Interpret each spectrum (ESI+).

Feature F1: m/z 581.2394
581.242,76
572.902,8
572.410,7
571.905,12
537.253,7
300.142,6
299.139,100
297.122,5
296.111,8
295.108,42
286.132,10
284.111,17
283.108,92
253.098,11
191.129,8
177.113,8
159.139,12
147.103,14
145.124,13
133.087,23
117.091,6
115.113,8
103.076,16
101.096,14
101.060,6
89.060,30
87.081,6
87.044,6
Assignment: Low-mass fragments fit 89.060 C4H9O2+, 87.044 C4H7O2+. Possible markers: 89.060 (polyethylene glycol unit). No formula scored well. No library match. The spectrum may be mixed. RT 1.9 min. CE 20.

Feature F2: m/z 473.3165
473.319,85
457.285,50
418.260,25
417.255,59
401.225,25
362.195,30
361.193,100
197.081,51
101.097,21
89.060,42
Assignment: Mass differences fit C4H8 to 417.255. Low-mass fragments fit 89.060 C4H9O2+. Possible markers: 89.060 (polyethylene glycol unit). No formula scored well. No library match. RT 1.8 min. CE 20.

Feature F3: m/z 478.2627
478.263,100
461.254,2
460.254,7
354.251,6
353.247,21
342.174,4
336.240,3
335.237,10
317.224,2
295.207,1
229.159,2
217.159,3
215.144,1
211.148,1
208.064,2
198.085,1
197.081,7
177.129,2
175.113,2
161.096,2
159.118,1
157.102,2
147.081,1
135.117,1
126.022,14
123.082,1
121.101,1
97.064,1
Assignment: Ion C26H40NO5S+, likely [M+H]+ of C26H39NO5S; structure open. Likely class: Steroids and steroid derivatives. RT 1.7 min. CE 20.
Assigned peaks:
97.064 = C6H9O+
121.101 = C9H13+
123.082 = C8H11O+
126.022 = C2H8NO3S+
135.117 = C10H15+
147.081 = C10H11O+
157.102 = C12H13+
159.118 = C12H15+
161.096 = C11H13O+
175.113 = C12H15O+
177.129 = C12H17O+
197.081 = C10H13O4+
208.064 = C7H14NO4S+
211.148 = C16H19+
215.144 = C15H19O+
217.159 = C15H21O+
229.159 = C16H21O+
295.207 = C21H27O+
335.237 = C24H31O+
353.247 = C24H33O2+
460.254 = C26H38NO4S+ (H2O lost)
478.263 = C26H40NO5S+ (precursor)
Chance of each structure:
CC(CCC(=O)NCCS(=O)(=O)O)C1CCC2C3C=CC4=CC(=O)CCC4(C)C3CCC12C as [M+H]+ (in silico), p=0.19
CC(CCC(=O)NCCS(=O)(=O)O)C1CCC2C3C(O)CC4=CC(=O)CCC4(C)C3CCC12C as [M+H-H2O]+, p=0.06
not listed, p=0.75

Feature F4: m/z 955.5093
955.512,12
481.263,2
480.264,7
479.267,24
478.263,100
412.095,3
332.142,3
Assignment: Ion C52H79N2O10S2+, likely [2M+H]+ of C26H39NO5S; structure open. Likely class: Steroids and steroid derivatives. This ion alone may not settle the call. RT 1.7 min. CE 20.

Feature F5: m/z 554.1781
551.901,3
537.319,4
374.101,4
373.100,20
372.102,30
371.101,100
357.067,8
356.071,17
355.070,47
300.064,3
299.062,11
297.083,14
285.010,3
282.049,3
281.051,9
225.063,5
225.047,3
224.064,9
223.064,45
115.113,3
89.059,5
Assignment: Likely siloxane background ion. RT 1.8 min. CE 20.

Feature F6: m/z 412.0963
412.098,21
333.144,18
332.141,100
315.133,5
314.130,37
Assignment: [M+H]+ of C17H18FN3O6S, probably sulfociprofloxacin, O=C(O)c1cn(C2CC2)c2cc(N3CCN(S(=O)(=O)O)CC3)c(F)cc2c1=O. RT 1.7 min. CE 20.
Assigned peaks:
314.130 = C17H17FN3O2+ (H2O4S lost)
332.141 = C17H19FN3O3+ (*N1CCN(c2cc3c(cc2F)c(=O)c(C(=O)O)cn3C2CC2)CC1)
412.098 = C17H19FN3O6S+ (precursor)
Chance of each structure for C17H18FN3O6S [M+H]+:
sulfociprofloxacin, O=C(O)c1cn(C2CC2)c2cc(N3CCN(S(=O)(=O)O)CC3)c(F)cc2c1=O, p=0.77
not listed, p=0.23

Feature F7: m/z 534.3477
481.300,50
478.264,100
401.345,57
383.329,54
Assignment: Best ion formula, uncertain: C27H52NO7S+. RT 1.6 min. CE 20.

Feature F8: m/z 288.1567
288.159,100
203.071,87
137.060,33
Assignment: Composition C17H22NO3+; not identified further. RT 1.6 min. CE 20.
Assigned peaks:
137.060 = C8H9O2+
203.071 = C12H11O3+ (C5H11N lost)
288.159 = C17H22NO3+ (precursor)

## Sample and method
Sample origin: Homo sapiens
MS platform: Bruker Impact II QqTOF
Clinical group: decompensated NAFLD-related cirrhosis
Material: serum
Method: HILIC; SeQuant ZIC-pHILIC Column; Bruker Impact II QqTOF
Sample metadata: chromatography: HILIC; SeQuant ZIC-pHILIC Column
Title: Cirrhosis-related metabolomics study
